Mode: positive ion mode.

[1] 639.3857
big peaks (> 20 %) at m/z 492.2903 [C25H40N4O6+•], 611.3958, 621.3369.
mid-size peaks (5–20 %) at m/z 379.2353.
small peaks (≤ 5 %) at m/z 594.4200.
-> Ion formula probably C34H51N6O6+. A better scan would help confirm this. Eluted at 4.5 min.

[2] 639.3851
big peaks (> 20 %) at m/z 492.2703 [C28H36N4O4+•], 611.3585.
mid-size peaks (5–20 %) at m/z 621.3289, 379.1972 [C18H27N4O5+], 594.4525.
small peaks (≤ 5 %) at m/z 492.8818.
-> Ion formula probably C34H51N6O6+. A better scan would help confirm this. Eluted at 4.3 min.

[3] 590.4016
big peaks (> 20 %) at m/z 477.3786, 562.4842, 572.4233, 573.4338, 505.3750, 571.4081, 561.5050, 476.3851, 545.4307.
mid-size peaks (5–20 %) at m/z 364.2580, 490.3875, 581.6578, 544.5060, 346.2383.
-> Ion formula C30H52N7O5+; adduct and structure open. A better scan would help confirm this. Some main peaks are unassigned, so the spectrum may be mixed. Eluted at 4.7 min.

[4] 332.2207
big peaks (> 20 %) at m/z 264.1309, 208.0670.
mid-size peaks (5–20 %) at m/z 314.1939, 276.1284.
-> Ion formula C20H30NO3+; adduct and structure open. A better scan would help confirm this. Some main peaks are unassigned, so the spectrum may be mixed. Eluted at 5.1 min.

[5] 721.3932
big peaks (> 20 %) at m/z 581.2745 [C34H37N4O5+], 563.2636 [C34H35N4O4+], 637.3345 [C38H45N4O5+ (C5H8O lost)], 239.0910, 343.1894, 95.0849 [C7H11+], 703.3845 [C43H51N4O5+ (H2O lost)], 619.3281 [C38H43N4O4+], 194.1172 [C11H16NO2+], 109.1007 [C8H13+], 123.1163 [C9H15+], 409.2337 [C21H33N2O6+], 499.1981, 137.1323 [C10H17+].
-> Ion formula probably C43H53N4O6+. A better scan would help confirm this. Eluted at 4.9 min.

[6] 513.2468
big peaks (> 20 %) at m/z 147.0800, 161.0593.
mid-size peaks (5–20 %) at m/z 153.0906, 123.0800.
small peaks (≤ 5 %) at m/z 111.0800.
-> Formula candidates: C29H37O8+ 0.88. If C29H37O8+: assigned ions: 161.0593 C10H9O2+, 153.0906 C9H13O2+, 147.0800 C10H11O+, 123.0800 C8H11O+, 111.0800 C7H11O+. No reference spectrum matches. Eluted at 5.0 min.

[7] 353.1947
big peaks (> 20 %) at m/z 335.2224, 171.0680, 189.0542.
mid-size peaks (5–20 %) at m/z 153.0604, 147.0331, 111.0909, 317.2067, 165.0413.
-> Ion formula C19H29O6+; adduct and structure open. A better scan would help confirm this. Some main peaks are unassigned, so the spectrum may be mixed. Eluted at 4.8 min.

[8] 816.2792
big peaks (> 20 %) at m/z 309.0753 [C18H13O5+], 91.0537 [C7H7+].
mid-size peaks (5–20 %) at m/z 399.1221 [C25H19O5+], 291.0647 [C18H11O4+], 321.0752 [C19H13O5+], 703.4855.
-> Ion formula probably C50H42NO10+. Eluted at 5.2 min.
Structure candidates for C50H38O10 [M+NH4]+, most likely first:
O=C(Cc1ccccc1)Oc1c(OC(=O)Cc2ccccc2)c(-c2ccc(O)cc2)c(OC(=O)Cc2ccccc2)c(OC(=O)Cc2ccccc2)c1-c1ccc(O)cc1 45%
something else 55%

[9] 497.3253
big peaks (> 20 %) at m/z 479.3140 [C31H43O4+ (H2O lost)], 461.3358.
mid-size peaks (5–20 %) at m/z 429.2589, 395.2594.
small peaks (≤ 5 %) at m/z 423.2593.
-> Ion formula C31H45O5+; adduct and structure open. A better scan would help confirm this. Eluted at 4.4 min.

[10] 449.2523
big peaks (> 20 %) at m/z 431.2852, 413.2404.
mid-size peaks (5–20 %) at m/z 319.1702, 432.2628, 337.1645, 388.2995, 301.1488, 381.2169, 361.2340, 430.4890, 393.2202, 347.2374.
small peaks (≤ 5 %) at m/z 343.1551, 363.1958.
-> Ion formula C25H37O7+; adduct and structure open. A better scan would help confirm this. Some main peaks are unassigned, so the spectrum may be mixed. Eluted at 4.3 min.

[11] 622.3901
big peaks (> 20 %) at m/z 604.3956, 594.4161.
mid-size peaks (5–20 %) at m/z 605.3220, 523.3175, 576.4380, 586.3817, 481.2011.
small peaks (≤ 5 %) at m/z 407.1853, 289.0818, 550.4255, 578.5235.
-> Ion formula C30H52N7O7+; adduct and structure open. A better scan would help confirm this. Some main peaks are unassigned, so the spectrum may be mixed. Eluted at 4.8 min.

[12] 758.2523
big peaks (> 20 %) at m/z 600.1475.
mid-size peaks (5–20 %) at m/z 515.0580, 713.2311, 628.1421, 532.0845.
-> Mass differences fit CH3NO to 713.2311. Formula candidates: C39H40N3O13+ 0.15. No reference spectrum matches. Eluted at 5.2 min.

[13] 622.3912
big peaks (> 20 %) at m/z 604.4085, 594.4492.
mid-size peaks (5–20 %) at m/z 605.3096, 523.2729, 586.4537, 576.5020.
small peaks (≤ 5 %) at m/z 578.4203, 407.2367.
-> Ion formula C30H52N7O7+; adduct and structure open. A better scan would help confirm this. Some main peaks are unassigned, so the spectrum may be mixed. Eluted at 4.7 min.

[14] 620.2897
big peaks (> 20 %) at m/z 155.0697 [C8H11O3+], 241.1061 [C12H17O5+].
mid-size peaks (5–20 %) at m/z 259.1167 [C12H19O6+], 345.1516 [C16H25O8+], 173.0808 [C8H13O4+], 431.1877 [C20H31O10+].
small peaks (≤ 5 %) at m/z 408.2650, 327.1416 [C16H23O7+].
-> C28H46NO14+; most likely C28H42O14 as [M+NH4]+. No structure assigned. Eluted at 4.8 min.
Structure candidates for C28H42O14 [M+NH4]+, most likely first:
CC1CC(=O)OC(C)CC(=O)OC(C)CC(=O)OC(C)CC(=O)OC(C)CC(=O)OC(C)CC(=O)OC(C)CC(=O)O1 46%
CCC1OC(=O)C(CC)OC(=O)C(CC)OC(=O)C(CC)OC(=O)C(CC)OC(=O)C(CC)OC(=O)C(CC)OC1=O 13%
something else 41%

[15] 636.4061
big peaks (> 20 %) at m/z 636.4067 [precursor], 110.0709 [C5H8N3+], 618.3965 [C31H52N7O6+ (H2O lost)], 239.1134 [C10H15N4O3+], 338.1817 [C15H24N5O4+], 421.2185 [C19H29N6O5+], 237.1341 [C11H17N4O2+], 537.3389 [C26H45N6O6+ (C5H9NO lost)], 608.4125 [C30H54N7O6+ (CO lost)], 439.2286 [C19H31N6O6+], 509.3435, 209.1392 [C10H17N4O+].
mid-size peaks (5–20 %) at m/z 436.2909 [C22H38N5O4+], 519.3276.
-> C31H54N7O7+; most likely C31H53N7O7 as [M+H]+. No structure assigned. Eluted at 4.9 min.

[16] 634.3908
big peaks (> 20 %) at m/z 521.3233 [C29H41N6O3+], 606.4209, 535.3701, 616.3314, 549.3572.
mid-size peaks (5–20 %) at m/z 558.4085, 408.2336 [C18H30N7O4+], 422.2883, 617.4019, 589.4050, 309.1575, 493.4251.
small peaks (≤ 5 %) at m/z 404.2821, 295.0946 [C18H15O4+].
-> Ion formula probably C31H52N7O7+. A better scan would help confirm this. Eluted at 4.6 min.

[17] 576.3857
big peaks (> 20 %) at m/z 463.3021 [C23H39N6O4+], 576.3857 [precursor], 350.2179 [C17H28N5O3+], 110.0709 [C5H8N3+], 548.3911 [C28H50N7O4+ (CO lost)], 435.3069 [C22H39N6O3+], 251.1497 [C12H19N4O2+], 237.1341 [C11H17N4O2+], 223.1551 [C11H19N4O+], 477.3175 [C24H41N6O4+ (C5H9NO lost)], 227.1751 [C12H23N2O2+], 364.2337 [C18H30N5O3+], 346.2230 [C18H28N5O2+], 378.2129 [C18H28N5O4+].
-> C29H50N7O5+; most likely C29H49N7O5 as [M+H]+. No structure assigned. Class: Carboxylic acids and derivatives. Eluted at 4.4 min.

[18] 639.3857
big peaks (> 20 %) at m/z 308.1963 [C16H26N3O3+], 379.2333 [C19H31N4O4+], 195.1124 [C10H15N2O2+], 167.1176 [C9H15N2O+].
mid-size peaks (5–20 %) at m/z 280.1651 [C14H22N3O3+], 393.2490 [C20H33N4O4+], 185.1282 [C9H17N2O2+].
small peaks (≤ 5 %) at m/z 351.2386 [C18H31N4O3+], 181.0968 [C9H13N2O2+], 120.0805 [C8H10N+], 298.2119 [C15H28N3O3+].
-> Ion formula probably C34H51N6O6+. Eluted at 4.5 min.

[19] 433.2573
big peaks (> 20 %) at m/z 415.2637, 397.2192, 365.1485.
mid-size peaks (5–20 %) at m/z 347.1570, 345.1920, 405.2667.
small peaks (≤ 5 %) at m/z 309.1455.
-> Ion formula C25H37O6+; adduct and structure open. A better scan would help confirm this. Some main peaks are unassigned, so the spectrum may be mixed. Eluted at 4.7 min.

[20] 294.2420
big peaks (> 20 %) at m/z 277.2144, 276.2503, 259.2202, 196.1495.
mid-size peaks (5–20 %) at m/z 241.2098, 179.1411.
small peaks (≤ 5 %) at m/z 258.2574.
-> Ion formula probably C18H32NO2+. Some main peaks are unassigned, so the spectrum may be mixed. Eluted at 5.1 min.

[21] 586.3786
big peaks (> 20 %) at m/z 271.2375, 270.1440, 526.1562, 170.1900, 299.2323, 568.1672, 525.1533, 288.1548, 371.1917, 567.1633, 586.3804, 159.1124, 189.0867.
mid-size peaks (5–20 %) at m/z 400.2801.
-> Fragments with one fitting formula: 170.1900 C11H24N+, 159.1124 C7H15N2O2+. Formula: undetermined. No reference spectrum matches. Eluted at 5.0 min.

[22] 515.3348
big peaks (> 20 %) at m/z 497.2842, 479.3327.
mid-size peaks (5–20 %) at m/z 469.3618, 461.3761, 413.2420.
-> Ion formula C31H47O6+; adduct and structure open. A better scan would help confirm this. Some main peaks are unassigned, so the spectrum may be mixed. Eluted at 5.1 min.

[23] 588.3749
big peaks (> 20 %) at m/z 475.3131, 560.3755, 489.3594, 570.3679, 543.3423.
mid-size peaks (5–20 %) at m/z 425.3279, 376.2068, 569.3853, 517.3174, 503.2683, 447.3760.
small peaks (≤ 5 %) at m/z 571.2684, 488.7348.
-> Ion formula probably C31H50N5O6+. A better scan would help confirm this. Eluted at 4.4 min.

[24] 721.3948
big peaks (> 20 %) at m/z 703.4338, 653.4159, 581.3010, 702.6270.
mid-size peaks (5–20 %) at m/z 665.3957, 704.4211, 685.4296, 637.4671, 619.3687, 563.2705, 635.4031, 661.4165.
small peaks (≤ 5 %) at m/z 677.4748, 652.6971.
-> Ion formula probably C43H53N4O6+. A better scan would help confirm this. Some main peaks are unassigned, so the spectrum may be mixed. Eluted at 4.8 min.

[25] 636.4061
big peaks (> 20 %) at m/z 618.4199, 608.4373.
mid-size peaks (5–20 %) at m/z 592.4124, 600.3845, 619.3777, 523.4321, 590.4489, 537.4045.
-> Ion formula probably C31H54N7O7+. A better scan would help confirm this. Some main peaks are unassigned, so the spectrum may be mixed. Eluted at 5.0 min.

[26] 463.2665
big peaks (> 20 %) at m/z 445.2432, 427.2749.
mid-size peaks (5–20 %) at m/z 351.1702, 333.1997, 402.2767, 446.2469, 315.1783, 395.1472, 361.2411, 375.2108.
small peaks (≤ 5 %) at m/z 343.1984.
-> Ion formula probably C26H39O7+. A better scan would help confirm this. Some main peaks are unassigned, so the spectrum may be mixed. Eluted at 4.9 min.

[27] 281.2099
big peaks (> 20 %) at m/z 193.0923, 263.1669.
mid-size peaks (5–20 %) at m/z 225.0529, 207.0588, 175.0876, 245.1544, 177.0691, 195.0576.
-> Ion formula C17H29O3+; adduct and structure open. A better scan would help confirm this. Some main peaks are unassigned, so the spectrum may be mixed. Eluted at 5.0 min.

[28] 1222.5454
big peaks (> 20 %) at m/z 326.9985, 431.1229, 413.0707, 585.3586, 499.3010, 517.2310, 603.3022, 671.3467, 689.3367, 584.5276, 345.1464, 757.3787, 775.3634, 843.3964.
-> Ion formula probably C56H88NO28+. Another ion of the same compound would help confirm this. Eluted at 4.7 min.

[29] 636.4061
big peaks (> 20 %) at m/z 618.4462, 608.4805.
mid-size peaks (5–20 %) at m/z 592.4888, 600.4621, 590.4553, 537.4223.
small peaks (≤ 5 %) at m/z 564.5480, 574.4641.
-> Ion formula probably C31H54N7O7+. A better scan would help confirm this. Some main peaks are unassigned, so the spectrum may be mixed. Eluted at 4.9 min.

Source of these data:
Source given for the study: soil microbial community
Acquired on: LTQ Orbitrap Velos Pro
Preparation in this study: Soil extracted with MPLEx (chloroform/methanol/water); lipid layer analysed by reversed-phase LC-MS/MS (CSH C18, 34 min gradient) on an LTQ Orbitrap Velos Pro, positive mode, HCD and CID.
Time: 0 min after wet-up
Material: arid grassland soil
Treatment: dry soil, no rewetting
Method: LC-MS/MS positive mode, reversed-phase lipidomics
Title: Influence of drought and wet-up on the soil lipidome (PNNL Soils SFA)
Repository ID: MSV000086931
